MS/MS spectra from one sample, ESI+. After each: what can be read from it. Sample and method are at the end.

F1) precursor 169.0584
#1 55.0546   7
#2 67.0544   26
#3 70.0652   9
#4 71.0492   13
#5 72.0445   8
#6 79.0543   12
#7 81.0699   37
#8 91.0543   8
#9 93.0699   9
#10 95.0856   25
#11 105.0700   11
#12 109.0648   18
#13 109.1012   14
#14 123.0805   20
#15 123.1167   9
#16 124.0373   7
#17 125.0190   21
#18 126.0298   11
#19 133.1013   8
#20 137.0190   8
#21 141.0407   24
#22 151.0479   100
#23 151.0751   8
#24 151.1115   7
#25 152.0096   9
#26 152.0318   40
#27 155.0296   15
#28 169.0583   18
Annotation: Tentatively Glutamine, NC(=O)CCC(N)C(=O)O (C5H10N2O3, [M+Na]+). Eluted at 0.4 min.

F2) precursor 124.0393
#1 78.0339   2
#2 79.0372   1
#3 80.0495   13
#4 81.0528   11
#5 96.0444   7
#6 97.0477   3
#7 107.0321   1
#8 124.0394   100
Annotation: [M+H]+ of C6H5NO2, probably nicotinic acid, O=C(O)c1cccnc1. Class: Pyridines and derivatives. Eluted at 0.4 min.
Annotated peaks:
  124.0394: C6H6NO2+ (precursor)
  96.0444: C5H6NO+ loss of CO
  80.0495: C5H6N+ loss of CO2
  78.0339: C5H4N+ loss of CH2O2
Possible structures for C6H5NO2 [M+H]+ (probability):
  nicotinic acid, O=C(O)c1cccnc1: 0.85
  not listed: 0.15

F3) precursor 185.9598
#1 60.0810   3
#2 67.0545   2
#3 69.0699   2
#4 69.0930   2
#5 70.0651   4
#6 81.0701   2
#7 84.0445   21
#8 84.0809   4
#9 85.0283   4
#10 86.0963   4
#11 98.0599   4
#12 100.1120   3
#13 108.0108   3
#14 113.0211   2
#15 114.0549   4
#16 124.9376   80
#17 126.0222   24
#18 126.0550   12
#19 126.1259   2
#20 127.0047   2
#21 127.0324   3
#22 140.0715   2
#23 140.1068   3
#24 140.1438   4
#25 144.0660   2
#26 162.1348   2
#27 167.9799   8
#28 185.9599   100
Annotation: Unknown. Eluted at 0.4 min.

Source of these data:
Sample origin: Mus musculus
Mass spectrometer: Q Exactive
Preparation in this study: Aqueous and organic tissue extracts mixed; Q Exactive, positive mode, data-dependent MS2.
Material: oesophagus tissue
Extract: aqueous and organic extracts mixed
Method: Q Exactive, positive mode, ddMS2
Data set: Mice GIMap Oesophagus Positive
